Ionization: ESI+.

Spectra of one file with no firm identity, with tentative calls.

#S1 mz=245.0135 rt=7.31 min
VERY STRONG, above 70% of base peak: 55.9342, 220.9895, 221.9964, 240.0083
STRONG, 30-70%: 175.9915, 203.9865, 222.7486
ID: Likely iron adduct ion: FeC11H11NO2+. (p = 0.69)

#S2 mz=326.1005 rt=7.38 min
VERY STRONG, above 70% of base peak: 326.0998 [precursor]
STRONG, 30-70%: 120.0414 [C5H7NNaO+]
MEDIUM, 10-30%: 49.9320, 57.0418, 122.9545, 249.0160
ID: C16H17NNaO5+; most likely C16H17NO5 as [M+Na]+. No structure assigned. Another ion of the same compound would help confirm this. (p = 0.72)

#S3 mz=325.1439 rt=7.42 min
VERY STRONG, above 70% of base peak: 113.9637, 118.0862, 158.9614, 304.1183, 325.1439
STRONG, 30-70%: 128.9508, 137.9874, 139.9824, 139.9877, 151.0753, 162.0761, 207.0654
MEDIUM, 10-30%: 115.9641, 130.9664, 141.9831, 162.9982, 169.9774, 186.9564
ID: Composition C20H21O4+; not identified further. Possibly formed in the source. Much of the strong signal is not assigned to this ion.

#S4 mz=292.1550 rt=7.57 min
VERY STRONG, above 70% of base peak: 175.0391 [C10H7O3+], 207.0654 [C11H11O4+ (C5H11N lost)]
STRONG, 30-70%: 147.0439 [C9H7O2+ coumaroyl acylium]
MEDIUM, 10-30%: 86.0962 [C5H12N+], 119.0490 [C8H7O+]
WEAK, below 10%: 69.0697 [C5H9+], 91.0540 [C7H7+ benzyl/tropylium], 112.0756 [C6H10NO+]
ID: [M+H]+ of C16H21NO4, probably COc1cc(C=CC(=O)N2CCCCC2)cc(OC)c1O. (p = 0.77).
Chance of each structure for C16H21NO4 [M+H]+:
COc1cc(C=CC(=O)N2CCCCC2)cc(OC)c1O, p=77%
none of these, p=23%

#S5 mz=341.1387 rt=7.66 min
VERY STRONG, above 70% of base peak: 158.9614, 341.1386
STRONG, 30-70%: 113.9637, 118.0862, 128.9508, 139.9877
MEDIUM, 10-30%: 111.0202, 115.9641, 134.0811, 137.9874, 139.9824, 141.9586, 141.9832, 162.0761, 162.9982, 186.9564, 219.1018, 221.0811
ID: Best ion formula, uncertain: C20H21O5+. Much of the strong signal is not assigned to this ion.

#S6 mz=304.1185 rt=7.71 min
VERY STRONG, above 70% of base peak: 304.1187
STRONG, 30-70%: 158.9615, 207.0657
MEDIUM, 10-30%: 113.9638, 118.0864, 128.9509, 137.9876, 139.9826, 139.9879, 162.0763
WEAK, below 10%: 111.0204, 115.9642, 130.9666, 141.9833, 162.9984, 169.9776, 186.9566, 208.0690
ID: [M+H]+ of C16H17NO5; a weak lead is COc1cc(C=CC(=O)N2CCC=CC2=O)cc(OC)c1O or something close to it.

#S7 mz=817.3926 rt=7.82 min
VERY STRONG, above 70% of base peak: 120.0804 [C8H10N+]
STRONG, 30-70%: 216.1257 [C13H16N2O+•], 219.1491 [C13H19N2O+], 502.1975
MEDIUM, 10-30%: 72.0804 [C4H10N+], 115.0862 [C5H11N2O+], 125.0706 [C6H9N2O+], 146.0596 [C9H8NO+], 172.1116 [C12H14N+], 217.1333 [C13H17N2O+], 243.1127 [C14H15N2O2+], 247.1441 [C14H19N2O2+], 282.1137 [C20H14N2+•], 293.1281 [C18H17N2O2+], 309.1235 [C18H17N2O3+], 355.1295 [C20H15N6O+], 417.1815 [C26H21N6+], 543.2617
ID: Best ion formula, uncertain: C46H53N6O8+. (p = 0.59)

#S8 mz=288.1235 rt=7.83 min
VERY STRONG, above 70% of base peak: 191.0704 [C11H11O3+ (C5H7NO lost)], 288.1235 [precursor]
MEDIUM, 10-30%: 158.9614, 192.0737
WEAK, below 10%: 113.9637, 115.9641, 118.0863 [C5H12NO2+], 128.9508, 137.9875, 139.9823, 139.9878, 141.9832, 162.0762 [C6H12NO4+], 186.9564
ID: Best ion formula, uncertain: C16H18NO4+. Likely class: Cinnamic acids and derivatives. (p = 0.80)
